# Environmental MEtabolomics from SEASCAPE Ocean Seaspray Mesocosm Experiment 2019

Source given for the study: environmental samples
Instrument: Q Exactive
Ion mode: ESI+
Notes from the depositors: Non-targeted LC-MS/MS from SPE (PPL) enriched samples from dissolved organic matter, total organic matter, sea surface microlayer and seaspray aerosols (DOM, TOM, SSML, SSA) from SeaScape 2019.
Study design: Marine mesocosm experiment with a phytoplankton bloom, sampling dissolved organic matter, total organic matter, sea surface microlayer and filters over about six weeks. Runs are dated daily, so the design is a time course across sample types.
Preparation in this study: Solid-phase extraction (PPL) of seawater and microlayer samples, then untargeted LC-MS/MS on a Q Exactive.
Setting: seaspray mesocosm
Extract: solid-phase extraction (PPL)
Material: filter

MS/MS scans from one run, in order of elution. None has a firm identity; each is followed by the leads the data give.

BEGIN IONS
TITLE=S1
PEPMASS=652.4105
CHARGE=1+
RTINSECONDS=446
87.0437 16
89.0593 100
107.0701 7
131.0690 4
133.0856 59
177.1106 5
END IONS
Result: Likely HO-PEG14-OH, OCCOCCOCCOCCOCCOCCOCCOCCOCCOCCOCCOCCOCCOCCO (C28H58O15, [M+NH4]+). Likely class: Organooxygen compounds.
Possible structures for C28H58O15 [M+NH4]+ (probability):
HO-PEG14-OH, OCCOCCOCCOCCOCCOCCOCCOCCOCCOCCOCCOCCOCCOCCO (0.86)
something else (0.14)
Assigned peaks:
87.0437: C4H7O2+
89.0593: C4H9O2+
107.0701: C4H11O3+
133.0856: C6H13O3+

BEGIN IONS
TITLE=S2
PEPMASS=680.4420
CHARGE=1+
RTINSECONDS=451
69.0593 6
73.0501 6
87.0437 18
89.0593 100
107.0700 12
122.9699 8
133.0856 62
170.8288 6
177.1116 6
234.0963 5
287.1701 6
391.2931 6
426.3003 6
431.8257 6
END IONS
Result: Low-mass fragments fit 133.0856 C6H13O3+, 107.0700 C4H11O3+, 89.0593 C4H9O2+, 87.0437 C4H7O2+.

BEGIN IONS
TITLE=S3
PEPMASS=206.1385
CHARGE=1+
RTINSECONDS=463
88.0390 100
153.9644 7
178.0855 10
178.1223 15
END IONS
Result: C9H20NO4+; most likely C9H19NO4 as [M+H]+. No structure assigned. Likely class: Carboxylic acids and derivatives.
Assigned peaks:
88.0390: C3H6NO2+

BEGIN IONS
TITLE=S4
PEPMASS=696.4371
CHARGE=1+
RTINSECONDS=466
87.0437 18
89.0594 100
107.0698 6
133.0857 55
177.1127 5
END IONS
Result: Likely HO-PEG15-OH, OCCOCCOCCOCCOCCOCCOCCOCCOCCOCCOCCOCCOCCOCCOCCO (C30H62O16, [M+NH4]+). Likely class: Organooxygen compounds.
Possible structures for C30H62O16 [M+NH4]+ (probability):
HO-PEG15-OH, OCCOCCOCCOCCOCCOCCOCCOCCOCCOCCOCCOCCOCCOCCOCCO (0.89)
something else (0.11)
Assigned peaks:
87.0437: C4H7O2+
89.0594: C4H9O2+
107.0698: C4H11O3+
133.0857: C6H13O3+
177.1127: C8H17O4+

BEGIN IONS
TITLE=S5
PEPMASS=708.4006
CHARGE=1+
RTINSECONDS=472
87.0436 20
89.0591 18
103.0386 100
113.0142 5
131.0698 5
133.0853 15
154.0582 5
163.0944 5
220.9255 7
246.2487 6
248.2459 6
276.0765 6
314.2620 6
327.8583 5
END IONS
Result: C30H62NO17+; most likely C30H58O17 as [M+NH4]+. No structure assigned. Likely class: Carboxylic acids and derivatives.
Possible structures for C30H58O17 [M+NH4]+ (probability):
COC(=O)CCOCCOCCOCCOCCOCCOCCOCCOCCOCCOCCOCCOCCOCC(=O)O (0.30)
COC(=O)COCCOCCOCCOCCOCCOCCOCCOCCOCCOCCOCCOCCOCC(=O)OC (0.09)
CC(=O)OCCOCCOCCOCCOCCOCCOCCOCCOCCOCCOCCOCCOCCOCC(=O)O (in silico) (0.06)
something else (0.55)
Assigned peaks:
87.0436: C4H7O2+
89.0591: C4H9O2+
103.0386: C4H7O3+
131.0698: C6H11O3+
133.0853: C6H13O3+

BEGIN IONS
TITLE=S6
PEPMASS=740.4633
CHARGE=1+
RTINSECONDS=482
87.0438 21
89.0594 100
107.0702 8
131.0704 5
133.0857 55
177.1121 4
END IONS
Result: Likely HO-PEG16-OH, OCCOCCOCCOCCOCCOCCOCCOCCOCCOCCOCCOCCOCCOCCOCCOCCO (C32H66O17, [M+NH4]+). Likely class: Organooxygen compounds.
Possible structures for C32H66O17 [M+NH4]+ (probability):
HO-PEG16-OH, OCCOCCOCCOCCOCCOCCOCCOCCOCCOCCOCCOCCOCCOCCOCCOCCO (0.83)
something else (0.17)
Assigned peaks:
87.0438: C4H7O2+
89.0594: C4H9O2+
107.0702: C4H11O3+
131.0704: C6H11O3+
133.0857: C6H13O3+
177.1121: C8H17O4+

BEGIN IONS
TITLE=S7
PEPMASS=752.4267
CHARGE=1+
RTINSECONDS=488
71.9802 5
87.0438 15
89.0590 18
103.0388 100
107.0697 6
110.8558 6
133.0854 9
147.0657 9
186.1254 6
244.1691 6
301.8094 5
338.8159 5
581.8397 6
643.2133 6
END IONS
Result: Ion formula probably C32H66NO18+. Likely class: Carboxylic acids and derivatives.
Possible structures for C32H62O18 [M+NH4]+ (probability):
COC(=O)CCOCCOCCOCCOCCOCCOCCOCCOCCOCCOCCOCCOCCOCCOCC(=O)O (in silico) (0.07)
COC(=O)COCCOCCOCCOCCOCCOCCOCCOCCOCCOCCOCCOCCOCCOCC(=O)OC (0.05)
CC(=O)OCCOCCOCCOCCOCCOCCOCCOCCOCCOCCOCCOCCOCCOCCOCC(=O)O (in silico) (0.04)
something else (0.84)
Assigned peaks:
87.0438: C4H7O2+
89.0590: C4H9O2+
103.0388: C4H7O3+
107.0697: C4H11O3+
133.0854: C6H13O3+
147.0657: C6H11O4+
244.1691: C16H22NO+

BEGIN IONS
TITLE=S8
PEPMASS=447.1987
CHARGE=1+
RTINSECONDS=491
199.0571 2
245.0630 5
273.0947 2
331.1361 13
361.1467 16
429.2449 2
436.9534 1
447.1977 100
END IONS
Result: Composition C22H32NaO8+; not identified further. This ion alone may not settle the call.
Assigned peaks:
199.0571: C7H12NaO5+
245.0630: C8H14NaO7+
273.0947: C10H18NaO7+
331.1361: C13H24NaO8+
447.1977: C22H32NaO8+ (precursor)

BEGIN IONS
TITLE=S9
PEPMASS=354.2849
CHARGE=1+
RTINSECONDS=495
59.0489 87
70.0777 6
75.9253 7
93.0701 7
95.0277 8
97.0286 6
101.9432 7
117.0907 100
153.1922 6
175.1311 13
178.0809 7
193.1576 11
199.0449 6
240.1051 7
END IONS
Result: Ion formula probably C17H40NO6+. This scan alone may not settle the call.
Assigned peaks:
59.0489: C3H7O+
93.0701: C7H9+
97.0286: C5H5O2+
117.0907: C6H13O2+
193.1576: C13H21O+

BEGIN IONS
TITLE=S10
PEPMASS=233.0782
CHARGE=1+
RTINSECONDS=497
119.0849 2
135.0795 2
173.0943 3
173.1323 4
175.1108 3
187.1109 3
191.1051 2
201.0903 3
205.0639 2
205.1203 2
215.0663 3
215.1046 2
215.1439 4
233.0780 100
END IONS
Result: Ion formula probably C11H14NaO4+. This scan alone may not settle the call.

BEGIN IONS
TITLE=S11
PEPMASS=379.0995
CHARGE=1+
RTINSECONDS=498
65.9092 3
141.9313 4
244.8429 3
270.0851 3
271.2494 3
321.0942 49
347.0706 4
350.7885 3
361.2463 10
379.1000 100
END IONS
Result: Ion formula probably C16H20NaO9+. This scan alone may not settle the call.
Assigned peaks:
321.0942: C14H18NaO7+ (C2H2O2 lost)
379.1000: C16H20NaO9+ (precursor)

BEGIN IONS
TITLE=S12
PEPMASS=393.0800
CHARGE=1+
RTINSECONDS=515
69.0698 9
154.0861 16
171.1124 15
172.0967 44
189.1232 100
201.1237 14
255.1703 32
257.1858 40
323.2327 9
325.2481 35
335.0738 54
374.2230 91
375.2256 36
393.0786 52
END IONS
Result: Low-mass fragments fit 172.0967 C8H14NO3+, 171.1124 C8H15N2O2+, 154.0861 C8H12NO2+, 69.0698 C5H9+.

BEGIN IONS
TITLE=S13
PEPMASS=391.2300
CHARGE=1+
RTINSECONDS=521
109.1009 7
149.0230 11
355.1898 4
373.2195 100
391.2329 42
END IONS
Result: Neutral losses: H2O to 373.2195. Tentative formulas, best first: C23H35O3S+ (score 0.78, explains 91%). If right, neutral C23H34O3S, [M+H]+. If C23H35O3S+: peaks explained: 373.2195 C23H33O2S+, 149.0230 C8H5O3+, 109.1009 C8H13+.

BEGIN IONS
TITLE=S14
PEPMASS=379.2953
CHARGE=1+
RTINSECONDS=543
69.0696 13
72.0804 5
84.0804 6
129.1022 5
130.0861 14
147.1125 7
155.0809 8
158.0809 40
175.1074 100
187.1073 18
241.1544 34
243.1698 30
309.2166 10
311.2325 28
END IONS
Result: C22H39N2O3+; most likely C22H38N2O3 as [M+H]+. No structure assigned.
Assigned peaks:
69.0696: C5H9+
72.0804: C4H10N+
84.0804: C5H10N+
129.1022: C6H13N2O+
130.0861: C6H12NO2+
147.1125: C6H15N2O2+
155.0809: C7H11N2O2+
158.0809: C7H12NO3+
175.1074: C7H15N2O3+
187.1073: C8H15N2O3+
241.1544: C12H21N2O3+
243.1698: C12H23N2O3+
309.2166: C17H29N2O3+ (C5H10 lost)
311.2325: C17H31N2O3+ (C5H8 lost)

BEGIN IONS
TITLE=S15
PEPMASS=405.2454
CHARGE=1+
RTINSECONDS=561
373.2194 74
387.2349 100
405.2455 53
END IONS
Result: Neutral losses: H2O to 387.2349, CH4O to 373.2194. Tentative formulas, best first: C22H31F2N4O+ (score 0.17, explains 88%).

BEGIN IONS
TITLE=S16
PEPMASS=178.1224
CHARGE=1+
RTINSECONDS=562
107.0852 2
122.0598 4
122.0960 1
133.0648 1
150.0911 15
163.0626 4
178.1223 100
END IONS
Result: C11H16NO+; most likely C11H15NO as [M+H]+. No structure assigned.
Assigned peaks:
107.0852: C8H11+ (C3H5NO lost)
122.0598: C7H8NO+ (C4H8 lost)
122.0960: C8H12N+ (C3H4O lost)
133.0648: C9H9O+ (C2H7N lost)
150.0911: C9H12NO+ (C2H4 lost)
178.1223: C11H16NO+ (precursor)

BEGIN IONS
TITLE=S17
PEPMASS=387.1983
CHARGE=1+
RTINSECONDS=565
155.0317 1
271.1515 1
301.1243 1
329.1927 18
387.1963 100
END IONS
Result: Ion formula probably C17H32NaO8+.
Assigned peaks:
155.0317: C5H8NaO4+
271.1515: C12H24NaO5+
301.1243: C12H22NaO7+ (C5H10O lost)
329.1927: C15H30NaO6+ (C2H2O2 lost)
387.1963: C17H32NaO8+ (precursor)

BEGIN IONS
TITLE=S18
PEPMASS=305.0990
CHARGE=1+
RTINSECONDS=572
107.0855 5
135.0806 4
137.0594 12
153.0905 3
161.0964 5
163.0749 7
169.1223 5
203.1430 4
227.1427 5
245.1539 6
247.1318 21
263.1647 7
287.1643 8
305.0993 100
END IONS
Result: Ion formula probably C14H18NaO6+. This scan alone may not settle the call.
Assigned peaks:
107.0855: C8H11+
135.0806: C9H11O+
137.0594: C8H9O2+
153.0905: C9H13O2+
161.0964: C11H13O+
163.0749: C10H11O2+
169.1223: C10H17O2+
305.0993: C14H18NaO6+ (precursor)

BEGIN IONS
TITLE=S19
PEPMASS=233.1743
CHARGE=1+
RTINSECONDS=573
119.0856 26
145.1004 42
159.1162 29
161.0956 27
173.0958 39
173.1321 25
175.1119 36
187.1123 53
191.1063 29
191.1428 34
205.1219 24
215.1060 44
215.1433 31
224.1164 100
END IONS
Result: Unassigned.

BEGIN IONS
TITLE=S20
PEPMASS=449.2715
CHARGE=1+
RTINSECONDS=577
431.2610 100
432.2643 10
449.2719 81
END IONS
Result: C20H42NaO9+; most likely C20H42O9 as [M+Na]+. No structure assigned. Likely class: Organooxygen compounds. This ion alone may not settle the call.
Assigned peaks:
431.2610: C20H40NaO8+ (H2O lost)
449.2719: C20H42NaO9+ (precursor)

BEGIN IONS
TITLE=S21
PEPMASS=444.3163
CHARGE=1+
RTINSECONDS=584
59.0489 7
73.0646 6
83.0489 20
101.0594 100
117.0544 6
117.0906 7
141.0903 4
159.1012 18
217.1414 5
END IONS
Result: C20H46NO9+; most likely C20H42O9 as [M+NH4]+. No structure assigned. Likely class: Organooxygen compounds.
Assigned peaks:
59.0489: C3H7O+
73.0646: C4H9O+
83.0489: C5H7O+
101.0594: C5H9O2+
117.0544: C5H9O3+
117.0906: C6H13O2+
141.0903: C8H13O2+
159.1012: C8H15O3+

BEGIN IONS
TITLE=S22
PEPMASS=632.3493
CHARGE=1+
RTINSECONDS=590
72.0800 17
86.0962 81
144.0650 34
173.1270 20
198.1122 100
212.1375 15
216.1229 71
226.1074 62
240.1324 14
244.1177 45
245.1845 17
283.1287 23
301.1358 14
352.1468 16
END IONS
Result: Low-mass fragments fit 144.0650 C6H10NO3+, 86.0962 C5H12N+.

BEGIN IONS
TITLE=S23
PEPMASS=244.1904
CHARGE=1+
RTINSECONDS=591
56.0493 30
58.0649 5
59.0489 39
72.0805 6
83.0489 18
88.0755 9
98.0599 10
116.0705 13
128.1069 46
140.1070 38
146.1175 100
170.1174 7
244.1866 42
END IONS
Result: Tentatively CC(C)(O)CON1C(C)(C)CC(=O)CC1(C)C (C13H25NO3, [M+H]+).
Possible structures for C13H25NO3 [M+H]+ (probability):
CC(C)(O)CON1C(C)(C)CC(=O)CC1(C)C (0.63)
CC(C)(O)CON1CCC(=O)C(C)(C)C1(C)C (0.07)
something else (0.30)
Assigned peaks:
56.0493: C3H6N+
58.0649: C3H8N+
59.0489: C3H7O+
72.0805: C4H10N+
83.0489: C5H7O+
88.0755: C4H10NO+
98.0599: C5H8NO+
116.0705: C5H10NO2+
128.1069: C7H14NO+
140.1070: C8H14NO+
146.1175: C7H16NO2+ (C6H10O lost)
170.1174: C9H16NO2+ (C4H10O lost)

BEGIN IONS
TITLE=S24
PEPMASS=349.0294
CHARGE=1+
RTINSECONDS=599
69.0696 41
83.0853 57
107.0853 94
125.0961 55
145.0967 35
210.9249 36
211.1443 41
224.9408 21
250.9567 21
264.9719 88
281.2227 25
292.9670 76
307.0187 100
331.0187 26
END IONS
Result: Neutral losses: H2O to 331.0187, C2H2O to 307.0187, C4H8 to 292.9670. Low-mass fragments fit 145.0967 C6H13N2O2+, 125.0961 C8H13O+, 107.0853 C8H11+, 83.0853 C6H11+, 69.0696 C5H9+.

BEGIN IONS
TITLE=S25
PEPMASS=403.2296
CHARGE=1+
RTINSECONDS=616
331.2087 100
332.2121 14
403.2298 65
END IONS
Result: C18H36NaO8+; most likely C18H36O8 as [M+Na]+. No structure assigned.
Possible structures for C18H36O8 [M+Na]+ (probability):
CC(O)COC(C)COC(C)COC(C)COC(C)COCCC(=O)O (0.30)
CCC(C)COCCOCCOCCOCCOCCOCCC(=O)O (0.12)
CC(O)COC(C)COC(C)COC(C)COC(C)COC(C)C(=O)O (in silico) (0.03)
something else (0.55)
Assigned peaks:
331.2087: C15H32NaO6+ (C3H4O2 lost)
403.2298: C18H36NaO8+ (precursor)

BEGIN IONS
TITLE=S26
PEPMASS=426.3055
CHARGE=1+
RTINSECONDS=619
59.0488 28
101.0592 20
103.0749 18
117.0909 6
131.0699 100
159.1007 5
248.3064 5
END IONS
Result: Ion formula probably C20H44NO8+.
Assigned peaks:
59.0488: C3H7O+
101.0592: C5H9O2+
103.0749: C5H11O2+
117.0909: C6H13O2+
131.0699: C6H11O3+
159.1007: C8H15O3+

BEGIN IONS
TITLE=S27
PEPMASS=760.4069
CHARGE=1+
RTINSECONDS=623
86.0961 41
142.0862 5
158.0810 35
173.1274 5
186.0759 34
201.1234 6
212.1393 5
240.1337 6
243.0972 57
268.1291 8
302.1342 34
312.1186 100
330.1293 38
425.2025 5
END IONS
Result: Ion formula probably C33H58N7O13+.
Assigned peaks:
86.0961: C5H12N+
142.0862: C7H12NO2+
158.0810: C7H12NO3+
173.1274: C8H17N2O2+
186.0759: C8H12NO4+
201.1234: C9H17N2O3+
212.1393: C10H18N3O2+
240.1337: C11H18N3O3+
243.0972: C10H15N2O5+
302.1342: C12H20N3O6+
312.1186: C13H18N3O6+

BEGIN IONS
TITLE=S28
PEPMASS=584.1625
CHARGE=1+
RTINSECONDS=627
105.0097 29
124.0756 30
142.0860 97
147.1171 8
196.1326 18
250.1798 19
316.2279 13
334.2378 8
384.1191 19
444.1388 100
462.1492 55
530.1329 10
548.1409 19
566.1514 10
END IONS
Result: Neutral losses: H2O to 566.1514, 2 H2O to 548.1409. Low-mass fragments fit 147.1171 C11H15+, 142.0860 C7H12NO2+, 124.0756 C7H10NO+.

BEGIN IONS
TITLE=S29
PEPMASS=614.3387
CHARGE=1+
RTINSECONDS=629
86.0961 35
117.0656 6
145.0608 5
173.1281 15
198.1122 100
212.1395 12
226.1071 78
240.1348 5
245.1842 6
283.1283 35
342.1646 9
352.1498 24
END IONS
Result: Ion formula probably C28H48N5O10+.
Assigned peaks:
86.0961: C5H12N+
117.0656: C4H9N2O2+
145.0608: C5H9N2O3+
173.1281: C8H17N2O2+
198.1122: C10H16NO3+
212.1395: C10H18N3O2+
226.1071: C11H16NO4+
240.1348: C11H18N3O3+
283.1283: C13H19N2O5+
342.1646: C15H24N3O6+
352.1498: C16H22N3O6+
